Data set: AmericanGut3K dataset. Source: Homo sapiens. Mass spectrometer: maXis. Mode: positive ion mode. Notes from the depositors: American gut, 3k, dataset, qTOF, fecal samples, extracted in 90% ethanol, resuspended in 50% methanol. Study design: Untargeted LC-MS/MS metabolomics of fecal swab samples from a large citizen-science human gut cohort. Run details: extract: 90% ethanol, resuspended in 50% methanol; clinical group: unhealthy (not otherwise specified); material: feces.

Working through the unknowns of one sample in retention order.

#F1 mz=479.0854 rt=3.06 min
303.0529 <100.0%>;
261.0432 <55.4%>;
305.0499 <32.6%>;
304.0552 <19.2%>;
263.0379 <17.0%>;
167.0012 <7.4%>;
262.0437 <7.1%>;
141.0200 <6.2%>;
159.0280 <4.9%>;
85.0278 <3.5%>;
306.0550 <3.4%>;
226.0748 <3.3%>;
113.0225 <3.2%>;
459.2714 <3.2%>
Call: Precursor loses C6H8O6 to 303.0529. Best ion formula, uncertain: C21H20ClN2O9+. Likely class: Organooxygen compounds.

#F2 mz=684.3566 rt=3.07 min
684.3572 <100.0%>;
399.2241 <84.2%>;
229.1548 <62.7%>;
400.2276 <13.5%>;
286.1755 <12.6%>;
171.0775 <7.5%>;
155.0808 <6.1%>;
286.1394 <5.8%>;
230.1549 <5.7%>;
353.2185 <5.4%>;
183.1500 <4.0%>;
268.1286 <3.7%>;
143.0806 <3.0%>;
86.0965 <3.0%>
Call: Ion C30H50N7O11+, likely [M+H]+ of C30H49N7O11; structure open.

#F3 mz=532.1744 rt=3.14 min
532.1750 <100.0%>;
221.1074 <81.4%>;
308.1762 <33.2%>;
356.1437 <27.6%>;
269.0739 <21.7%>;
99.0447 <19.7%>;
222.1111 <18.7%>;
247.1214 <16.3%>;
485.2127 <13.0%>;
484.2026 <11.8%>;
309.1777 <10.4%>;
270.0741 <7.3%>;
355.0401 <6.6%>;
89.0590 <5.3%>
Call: Ion C25H30N3O8S+, likely [M+H]+ of C25H29N3O8S; structure open. A better scan would help confirm this.
Structure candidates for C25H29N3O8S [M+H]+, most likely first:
- O=C(O)C1OC(OCCN2CCN(C3=Nc4ccccc4[S+]([O-])c4ccccc43)CC2)C(O)C(O)C1O (in silico), p=10%
- none of these, p=90%

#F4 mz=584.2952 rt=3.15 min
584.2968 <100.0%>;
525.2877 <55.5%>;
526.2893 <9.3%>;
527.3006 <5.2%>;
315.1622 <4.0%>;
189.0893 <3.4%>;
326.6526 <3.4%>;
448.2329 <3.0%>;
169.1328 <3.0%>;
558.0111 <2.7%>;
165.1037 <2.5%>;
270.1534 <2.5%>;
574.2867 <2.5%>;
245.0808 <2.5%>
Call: Ranked ion formulas (unconfirmed): C27H48NNaO9P+ (71% of fragment height).

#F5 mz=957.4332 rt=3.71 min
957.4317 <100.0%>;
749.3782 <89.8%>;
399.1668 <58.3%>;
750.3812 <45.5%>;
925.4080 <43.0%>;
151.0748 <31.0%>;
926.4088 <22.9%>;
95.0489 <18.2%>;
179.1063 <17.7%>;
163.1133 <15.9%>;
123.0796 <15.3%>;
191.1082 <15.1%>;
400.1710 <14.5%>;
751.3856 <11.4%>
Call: Precursor loses CH4O to 925.4080. Ion C47H65N4O17+, likely [M+H]+ of C47H64N4O17; structure open.
Structure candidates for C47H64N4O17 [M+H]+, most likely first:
- COC1C=COC2(C)Oc3c(C)c(O)c4c(O)c(c(C=NN5CCN(C)CC5)c(O)c4c3C2=O)NC(=O)C(C)=CC=CC(C)C(O)C(C)C(O)C(C)C(OC2OC(C(=O)O)C(O)C(O)C2O)C1C (in silico), p=12%
- none of these, p=88%

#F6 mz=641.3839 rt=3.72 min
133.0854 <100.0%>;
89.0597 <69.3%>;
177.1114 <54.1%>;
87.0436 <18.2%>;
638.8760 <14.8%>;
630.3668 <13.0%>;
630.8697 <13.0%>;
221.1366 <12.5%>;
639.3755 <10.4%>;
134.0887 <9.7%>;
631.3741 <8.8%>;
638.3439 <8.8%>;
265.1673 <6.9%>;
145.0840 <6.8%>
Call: Fragments with one fitting formula: 89.0597 C4H9O2+, 87.0436 C4H7O2+. Commonly read as 89.0597 (polyethylene glycol unit), though other structures fit.

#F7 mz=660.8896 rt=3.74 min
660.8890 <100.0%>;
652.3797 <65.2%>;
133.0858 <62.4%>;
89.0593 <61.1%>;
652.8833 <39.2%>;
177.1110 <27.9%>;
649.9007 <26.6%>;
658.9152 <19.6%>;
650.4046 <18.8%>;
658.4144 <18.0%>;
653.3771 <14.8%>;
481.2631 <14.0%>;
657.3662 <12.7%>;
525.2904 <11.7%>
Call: Fragments with one fitting formula: 133.0858 C6H13O3+, 89.0593 C4H9O2+. Commonly read as 133.0858 (polyethylene glycol unit), 89.0593 (polyethylene glycol unit), though other structures fit.

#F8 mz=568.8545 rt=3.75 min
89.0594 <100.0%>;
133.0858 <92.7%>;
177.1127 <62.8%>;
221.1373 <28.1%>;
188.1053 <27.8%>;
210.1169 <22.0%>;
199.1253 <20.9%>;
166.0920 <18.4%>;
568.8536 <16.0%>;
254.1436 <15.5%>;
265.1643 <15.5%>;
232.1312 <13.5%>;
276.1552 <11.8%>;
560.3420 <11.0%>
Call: Fragments with one fitting formula: 133.0858 C6H13O3+, 89.0594 C4H9O2+. Commonly read as 133.0858 (polyethylene glycol unit), 89.0594 (polyethylene glycol unit), though other structures fit.

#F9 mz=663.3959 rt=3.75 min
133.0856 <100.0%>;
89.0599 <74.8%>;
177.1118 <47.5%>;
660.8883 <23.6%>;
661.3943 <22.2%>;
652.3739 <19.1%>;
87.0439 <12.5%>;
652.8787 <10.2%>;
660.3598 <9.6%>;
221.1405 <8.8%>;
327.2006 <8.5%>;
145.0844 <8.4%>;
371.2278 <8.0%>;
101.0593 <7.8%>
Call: Fragments with one fitting formula: 133.0856 C6H13O3+, 89.0599 C4H9O2+, 87.0439 C4H7O2+. Commonly read as 133.0856 (polyethylene glycol unit), 89.0599 (polyethylene glycol unit), though other structures fit.

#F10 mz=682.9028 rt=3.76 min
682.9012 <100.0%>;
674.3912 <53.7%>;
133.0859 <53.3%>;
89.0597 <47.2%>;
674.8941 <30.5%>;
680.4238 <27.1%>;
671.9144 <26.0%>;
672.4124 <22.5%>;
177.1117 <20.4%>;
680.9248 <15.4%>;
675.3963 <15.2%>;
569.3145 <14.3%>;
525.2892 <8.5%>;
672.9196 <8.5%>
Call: Fragments with one fitting formula: 133.0859 C6H13O3+, 89.0597 C4H9O2+. Commonly read as 133.0859 (polyethylene glycol unit), 89.0597 (polyethylene glycol unit), though other structures fit.

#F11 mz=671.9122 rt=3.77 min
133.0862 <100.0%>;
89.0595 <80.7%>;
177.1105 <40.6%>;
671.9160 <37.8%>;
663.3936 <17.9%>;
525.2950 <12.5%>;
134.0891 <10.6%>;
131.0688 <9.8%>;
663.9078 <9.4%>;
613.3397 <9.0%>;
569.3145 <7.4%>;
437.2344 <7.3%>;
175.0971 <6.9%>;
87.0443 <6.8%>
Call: Fragments with one fitting formula: 133.0862 C6H13O3+, 89.0595 C4H9O2+, 87.0443 C4H7O2+. Commonly read as 133.0862 (polyethylene glycol unit), 89.0595 (polyethylene glycol unit), though other structures fit.

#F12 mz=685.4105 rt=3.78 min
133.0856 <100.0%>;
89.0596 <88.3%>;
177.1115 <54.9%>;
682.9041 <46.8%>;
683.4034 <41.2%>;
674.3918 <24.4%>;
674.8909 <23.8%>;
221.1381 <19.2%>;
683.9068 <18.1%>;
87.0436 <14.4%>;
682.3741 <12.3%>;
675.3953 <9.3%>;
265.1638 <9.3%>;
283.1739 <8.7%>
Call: Fragments with one fitting formula: 133.0856 C6H13O3+, 89.0596 C4H9O2+, 87.0436 C4H7O2+. Commonly read as 133.0856 (polyethylene glycol unit), 89.0596 (polyethylene glycol unit), though other structures fit.

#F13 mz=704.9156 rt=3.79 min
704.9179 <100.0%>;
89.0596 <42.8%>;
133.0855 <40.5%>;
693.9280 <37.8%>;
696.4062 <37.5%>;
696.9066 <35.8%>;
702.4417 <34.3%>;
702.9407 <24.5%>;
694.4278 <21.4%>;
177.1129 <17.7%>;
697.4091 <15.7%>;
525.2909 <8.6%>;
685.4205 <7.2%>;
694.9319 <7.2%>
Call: Fragments with one fitting formula: 133.0855 C6H13O3+, 89.0596 C4H9O2+. Commonly read as 133.0855 (polyethylene glycol unit), 89.0596 (polyethylene glycol unit), though other structures fit.

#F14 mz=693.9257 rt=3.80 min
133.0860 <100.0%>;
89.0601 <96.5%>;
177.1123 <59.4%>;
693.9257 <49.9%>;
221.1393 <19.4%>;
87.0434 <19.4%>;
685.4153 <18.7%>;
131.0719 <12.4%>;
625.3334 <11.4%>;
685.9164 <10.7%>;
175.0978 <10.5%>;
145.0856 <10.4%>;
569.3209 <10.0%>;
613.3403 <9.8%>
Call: Fragments with one fitting formula: 133.0860 C6H13O3+, 89.0601 C4H9O2+, 87.0434 C4H7O2+. Commonly read as 133.0860 (polyethylene glycol unit), 89.0601 (polyethylene glycol unit), though other structures fit.

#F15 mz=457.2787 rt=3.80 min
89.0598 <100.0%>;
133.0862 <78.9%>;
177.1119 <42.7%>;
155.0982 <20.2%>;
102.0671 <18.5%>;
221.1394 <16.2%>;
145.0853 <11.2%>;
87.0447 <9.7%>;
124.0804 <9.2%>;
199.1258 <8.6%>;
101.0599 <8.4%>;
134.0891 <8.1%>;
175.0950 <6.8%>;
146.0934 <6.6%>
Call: Fragments with one fitting formula: 133.0862 C6H13O3+, 101.0599 C5H9O2+, 89.0598 C4H9O2+. Commonly read as 133.0862 (polyethylene glycol unit), 89.0598 (polyethylene glycol unit), though other structures fit.

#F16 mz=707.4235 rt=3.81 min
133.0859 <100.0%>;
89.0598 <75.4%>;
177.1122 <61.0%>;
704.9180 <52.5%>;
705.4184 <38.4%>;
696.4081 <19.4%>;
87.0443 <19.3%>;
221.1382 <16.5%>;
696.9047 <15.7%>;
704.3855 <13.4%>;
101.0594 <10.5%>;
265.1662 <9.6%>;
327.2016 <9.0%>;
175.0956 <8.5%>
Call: Fragments with one fitting formula: 133.0859 C6H13O3+, 89.0598 C4H9O2+, 87.0443 C4H7O2+. Commonly read as 133.0859 (polyethylene glycol unit), 89.0598 (polyethylene glycol unit), though other structures fit.

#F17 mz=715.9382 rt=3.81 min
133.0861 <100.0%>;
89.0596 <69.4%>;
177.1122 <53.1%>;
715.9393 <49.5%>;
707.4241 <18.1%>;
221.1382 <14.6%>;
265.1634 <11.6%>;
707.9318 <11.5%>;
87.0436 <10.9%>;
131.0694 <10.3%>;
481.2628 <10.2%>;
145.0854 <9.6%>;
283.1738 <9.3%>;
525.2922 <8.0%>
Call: Fragments with one fitting formula: 133.0861 C6H13O3+, 89.0596 C4H9O2+, 87.0436 C4H7O2+. Commonly read as 133.0861 (polyethylene glycol unit), 89.0596 (polyethylene glycol unit), though other structures fit.

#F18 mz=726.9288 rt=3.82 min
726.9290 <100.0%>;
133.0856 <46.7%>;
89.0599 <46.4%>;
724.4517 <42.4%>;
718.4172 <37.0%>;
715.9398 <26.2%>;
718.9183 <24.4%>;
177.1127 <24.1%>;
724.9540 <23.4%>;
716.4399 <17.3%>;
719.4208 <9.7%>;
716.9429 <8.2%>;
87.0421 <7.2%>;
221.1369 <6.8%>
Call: Fragments with one fitting formula: 133.0856 C6H13O3+, 89.0599 C4H9O2+. Commonly read as 133.0856 (polyethylene glycol unit), 89.0599 (polyethylene glycol unit), though other structures fit.

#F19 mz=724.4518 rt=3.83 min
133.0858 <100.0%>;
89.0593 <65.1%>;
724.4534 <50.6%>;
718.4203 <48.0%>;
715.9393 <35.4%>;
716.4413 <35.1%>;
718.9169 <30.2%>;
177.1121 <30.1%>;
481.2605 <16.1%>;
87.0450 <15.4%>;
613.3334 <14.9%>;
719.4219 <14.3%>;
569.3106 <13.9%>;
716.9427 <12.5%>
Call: Fragments with one fitting formula: 133.0858 C6H13O3+, 89.0593 C4H9O2+. Commonly read as 133.0858 (polyethylene glycol unit), 89.0593 (polyethylene glycol unit), though other structures fit.

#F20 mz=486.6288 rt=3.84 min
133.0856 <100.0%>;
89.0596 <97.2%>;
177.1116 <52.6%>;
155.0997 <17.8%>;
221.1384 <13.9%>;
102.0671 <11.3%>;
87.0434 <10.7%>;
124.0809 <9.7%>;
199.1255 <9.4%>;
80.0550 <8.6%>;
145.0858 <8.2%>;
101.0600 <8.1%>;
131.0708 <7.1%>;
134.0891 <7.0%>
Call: Fragments with one fitting formula: 133.0856 C6H13O3+, 89.0596 C4H9O2+, 87.0434 C4H7O2+. Commonly read as 133.0856 (polyethylene glycol unit), 89.0596 (polyethylene glycol unit), though other structures fit.

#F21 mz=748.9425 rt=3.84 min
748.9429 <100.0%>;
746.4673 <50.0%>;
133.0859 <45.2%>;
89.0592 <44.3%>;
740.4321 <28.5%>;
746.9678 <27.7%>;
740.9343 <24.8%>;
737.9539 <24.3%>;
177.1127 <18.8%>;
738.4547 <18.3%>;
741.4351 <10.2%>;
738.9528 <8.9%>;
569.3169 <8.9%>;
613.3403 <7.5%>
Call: Fragments with one fitting formula: 133.0859 C6H13O3+, 89.0592 C4H9O2+. Commonly read as 133.0859 (polyethylene glycol unit), 89.0592 (polyethylene glycol unit), though other structures fit.

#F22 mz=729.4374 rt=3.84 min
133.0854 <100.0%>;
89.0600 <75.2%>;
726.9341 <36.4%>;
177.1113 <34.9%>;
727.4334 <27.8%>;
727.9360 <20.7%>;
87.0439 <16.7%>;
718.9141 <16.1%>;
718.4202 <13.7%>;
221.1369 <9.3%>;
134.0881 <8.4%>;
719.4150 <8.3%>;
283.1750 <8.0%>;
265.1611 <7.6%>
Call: Fragments with one fitting formula: 89.0600 C4H9O2+, 87.0439 C4H7O2+. Commonly read as 89.0600 (polyethylene glycol unit), though other structures fit.

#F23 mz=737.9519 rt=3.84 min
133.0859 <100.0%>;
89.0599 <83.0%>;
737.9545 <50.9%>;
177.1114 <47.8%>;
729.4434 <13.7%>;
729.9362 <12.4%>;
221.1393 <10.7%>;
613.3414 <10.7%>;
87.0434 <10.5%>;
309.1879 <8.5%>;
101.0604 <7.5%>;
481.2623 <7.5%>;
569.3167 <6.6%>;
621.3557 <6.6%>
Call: Fragments with one fitting formula: 133.0859 C6H13O3+, 89.0599 C4H9O2+, 87.0434 C4H7O2+. Commonly read as 133.0859 (polyethylene glycol unit), 89.0599 (polyethylene glycol unit), though other structures fit.

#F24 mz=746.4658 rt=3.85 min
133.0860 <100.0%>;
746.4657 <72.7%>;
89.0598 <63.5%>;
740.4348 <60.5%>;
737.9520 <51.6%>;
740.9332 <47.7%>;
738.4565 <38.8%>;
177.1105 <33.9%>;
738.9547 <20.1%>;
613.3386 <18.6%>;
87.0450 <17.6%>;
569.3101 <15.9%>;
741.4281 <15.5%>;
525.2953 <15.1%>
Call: Fragments with one fitting formula: 133.0860 C6H13O3+, 89.0598 C4H9O2+. Commonly read as 133.0860 (polyethylene glycol unit), 89.0598 (polyethylene glycol unit), though other structures fit.

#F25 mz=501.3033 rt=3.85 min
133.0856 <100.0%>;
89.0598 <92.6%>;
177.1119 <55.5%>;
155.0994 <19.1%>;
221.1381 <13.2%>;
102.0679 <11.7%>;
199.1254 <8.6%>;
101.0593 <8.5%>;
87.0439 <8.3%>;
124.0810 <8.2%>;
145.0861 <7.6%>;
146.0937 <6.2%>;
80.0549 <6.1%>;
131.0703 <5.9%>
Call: Best ion formula, uncertain: C26H45O9+. Another ion of the same compound would help confirm this.

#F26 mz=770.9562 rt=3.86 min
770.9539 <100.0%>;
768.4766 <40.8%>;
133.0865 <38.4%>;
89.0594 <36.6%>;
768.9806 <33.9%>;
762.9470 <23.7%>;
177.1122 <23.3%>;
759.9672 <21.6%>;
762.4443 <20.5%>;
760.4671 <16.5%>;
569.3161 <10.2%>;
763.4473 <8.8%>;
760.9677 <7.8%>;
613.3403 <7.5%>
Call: Fragments with one fitting formula: 89.0594 C4H9O2+. Commonly read as 89.0594 (polyethylene glycol unit), though other structures fit.

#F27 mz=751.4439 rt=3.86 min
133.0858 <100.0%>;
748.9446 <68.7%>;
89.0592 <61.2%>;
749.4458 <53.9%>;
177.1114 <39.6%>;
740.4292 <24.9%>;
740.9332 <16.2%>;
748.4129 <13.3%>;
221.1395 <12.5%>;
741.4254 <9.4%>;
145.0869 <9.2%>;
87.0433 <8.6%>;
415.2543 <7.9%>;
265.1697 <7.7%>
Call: Fragments with one fitting formula: 133.0858 C6H13O3+, 89.0592 C4H9O2+, 87.0433 C4H7O2+. Commonly read as 133.0858 (polyethylene glycol unit), 89.0592 (polyethylene glycol unit), though other structures fit.

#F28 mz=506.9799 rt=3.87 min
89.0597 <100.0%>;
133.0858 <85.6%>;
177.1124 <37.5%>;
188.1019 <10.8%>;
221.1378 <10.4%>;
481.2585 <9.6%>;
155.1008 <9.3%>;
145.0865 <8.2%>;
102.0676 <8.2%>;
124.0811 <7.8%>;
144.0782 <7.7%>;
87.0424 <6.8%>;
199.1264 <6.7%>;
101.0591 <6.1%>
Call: Fragments with one fitting formula: 133.0858 C6H13O3+, 89.0597 C4H9O2+. Commonly read as 133.0858 (polyethylene glycol unit), 89.0597 (polyethylene glycol unit), though other structures fit.

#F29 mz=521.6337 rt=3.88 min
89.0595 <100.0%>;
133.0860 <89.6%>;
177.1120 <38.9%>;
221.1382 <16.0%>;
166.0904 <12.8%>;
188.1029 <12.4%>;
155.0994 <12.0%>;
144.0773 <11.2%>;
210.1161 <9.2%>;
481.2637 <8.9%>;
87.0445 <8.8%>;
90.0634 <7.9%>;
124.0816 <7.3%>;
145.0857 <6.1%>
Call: Fragments with one fitting formula: 133.0860 C6H13O3+, 89.0595 C4H9O2+, 87.0445 C4H7O2+. Commonly read as 133.0860 (polyethylene glycol unit), 89.0595 (polyethylene glycol unit), though other structures fit.
